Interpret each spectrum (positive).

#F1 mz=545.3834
105.0700; I=3
109.0649; I=5 C7H9O+
109.1015; I=5 C8H13+
111.0807; I=5 C7H11O+
113.0599; I=6 C6H9O2+
119.0860; I=4 C9H11+
121.1013; I=9 C9H13+
123.0806; I=13 C8H11O+
123.1170; I=4 C9H15+
137.0961; I=5 C9H13O+
139.0755; I=5 C8H11O2+
147.1173; I=3
175.1117; I=3
179.1064; I=4 C11H15O2+
199.1486; I=5 C15H19+
203.1064; I=5 C13H15O2+
221.1176; I=100 C13H17O3+
222.1212; I=8
237.1492; I=6 C14H21O3+
238.1528; I=3
347.2565; I=3
545.3829; I=23 C33H53O6+ (precursor)
-> Tentative composition C33H53O6+. Eluted at 7.7 min.

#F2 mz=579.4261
107.0856; I=8 C8H11+
111.0805; I=6 C7H11O+
119.0856; I=6 C9H11+
121.1013; I=7 C9H13+
131.0856; I=8 C10H11+
133.1013; I=6 C10H13+
159.1171; I=9 C12H15+
161.1327; I=7 C12H17+
177.1276; I=11 C12H17O+
187.1119; I=7 C13H15O+
205.1225; I=29 C13H17O2+
217.1954; I=13 C16H25+
219.1383; I=8 C14H19O2+
223.1331; I=24 C13H19O3+
235.2059; I=25 C16H27O+
237.1488; I=100 C14H21O3+
238.1521; I=8
249.1852; I=7 C16H25O2+
253.2165; I=8 C16H29O2+
259.1696; I=7 C17H23O2+
277.1801; I=17 C17H25O3+
345.2792; I=8 C23H37O2+
-> Tentative composition C34H59O7+. Eluted at 7.7 min.

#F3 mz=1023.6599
118.1228; I=35 C6H16NO+
151.1119; I=7 C10H15O+
153.1276; I=22 C10H17O+
169.1229; I=6 C10H17O2+
169.1340; I=7 C9H17N2O+
171.1379; I=5 C10H19O2+
187.1442; I=10 C9H19N2O2+
205.1551; I=6 C9H21N2O3+
212.1645; I=21 C12H22NO2+
222.1493; I=9 C13H20NO2+
240.1599; I=100 C13H22NO3+
241.1638; I=5
258.1703; I=11 C13H24NO4+
321.2539; I=28 C19H33N2O2+
491.3849; I=19
509.3950; I=11
578.4058; I=15
638.2052; I=5
695.5211; I=40
696.5239; I=11
731.5442; I=7
991.9672; I=5
-> Tentative composition C52H91N6O14+. This ion alone may not settle the call. Eluted at 7.8 min.

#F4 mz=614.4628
109.1014; I=5 C8H13+
121.1012; I=7 C9H13+
123.0417; I=5
123.0804; I=9 C8H11O+
161.1324; I=5 C12H17+
169.0861; I=5 C9H13O3+
205.1227; I=12 C13H17O2+
217.1952; I=7 C16H25+
223.1332; I=10 C13H19O3+
235.1330; I=8 C14H19O3+
235.1695; I=5 C15H23O2+
235.2060; I=25 C16H27O+
237.1489; I=100 C14H21O3+
238.1526; I=8
249.1852; I=5 C16H25O2+
253.2168; I=16 C16H29O2+
259.1694; I=4 C17H23O2+
277.1800; I=11 C17H25O3+
309.2068; I=8 C18H29O4+
345.2780; I=7
511.3792; I=5 C33H51O4+
561.4155; I=6 C34H57O6+ loss of 2 H2O + NH3
-> C34H64NO8+; most likely C34H60O8 as [M+NH4]+. No structure assigned. Eluted at 7.9 min.

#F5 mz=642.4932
101.0598; I=5 C5H9O2+
113.0597; I=5 C6H9O2+
123.0418; I=8
123.0806; I=13 C8H11O+
123.1169; I=6 C9H15+
177.1277; I=7 C12H17O+
205.1221; I=13 C13H17O2+
211.0947; I=5
223.1328; I=8 C13H19O3+
235.1329; I=11 C14H19O3+
235.1696; I=5 C15H23O2+
235.2057; I=12 C16H27O+
237.1489; I=100 C14H21O3+
238.1522; I=5
249.1849; I=6 C16H25O2+
259.1702; I=6 C17H23O2+
261.1490; I=6 C16H21O3+
263.2370; I=9 C18H31O+
277.1805; I=17 C17H25O3+
295.1905; I=7 C17H27O4+
309.2068; I=14 C18H29O4+
345.2791; I=5 C23H37O2+
-> C36H68NO8+; most likely C36H64O8 as [M+NH4]+. No structure assigned. Eluted at 7.9 min.

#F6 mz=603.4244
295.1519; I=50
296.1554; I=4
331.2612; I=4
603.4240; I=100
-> Formula candidates: C34H60NaO7+ (94% of fragment height). Eluted at 8.1 min.

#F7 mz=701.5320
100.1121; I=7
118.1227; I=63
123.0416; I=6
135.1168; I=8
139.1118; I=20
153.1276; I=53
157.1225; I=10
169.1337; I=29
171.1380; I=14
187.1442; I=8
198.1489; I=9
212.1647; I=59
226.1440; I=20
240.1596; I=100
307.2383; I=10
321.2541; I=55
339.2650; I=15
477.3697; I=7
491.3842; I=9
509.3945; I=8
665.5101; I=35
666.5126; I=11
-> Formula candidates: C39H69N6O5+ (97% of fragment height). Mass differences fit 2 H2O to 665.5101. Low-mass fragments fit 171.1380 C10H19O2+, 169.1337 C9H17N2O+, 157.1225 C9H17O2+, 153.1276 C10H17O+, 139.1118 C9H15O+, 135.1168 C10H15+, 118.1227 C6H16NO+, 100.1121 C6H14N+. Eluted at 8.1 min.

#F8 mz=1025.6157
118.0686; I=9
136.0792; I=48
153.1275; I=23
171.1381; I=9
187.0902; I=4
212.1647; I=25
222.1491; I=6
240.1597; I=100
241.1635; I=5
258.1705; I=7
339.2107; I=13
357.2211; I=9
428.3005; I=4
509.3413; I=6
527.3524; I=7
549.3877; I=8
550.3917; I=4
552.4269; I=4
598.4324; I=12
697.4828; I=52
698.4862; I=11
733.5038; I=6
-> Low-mass fragments fit 171.1381 C10H19O2+, 153.1275 C10H17O+. Eluted at 8.2 min.

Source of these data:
Source: Variovorax sp. YR750
MS platform: Q Exactive
This injection: strain: Variovorax sp. YR750; material: culture supernatant; medium: R2A; method: C18 reverse phase, positive mode, Q Exactive; extract: methanol-water (1:1)
Project: Populus trees 153 microbial isolates
Keywords: Populus tree, Plant-microbiome
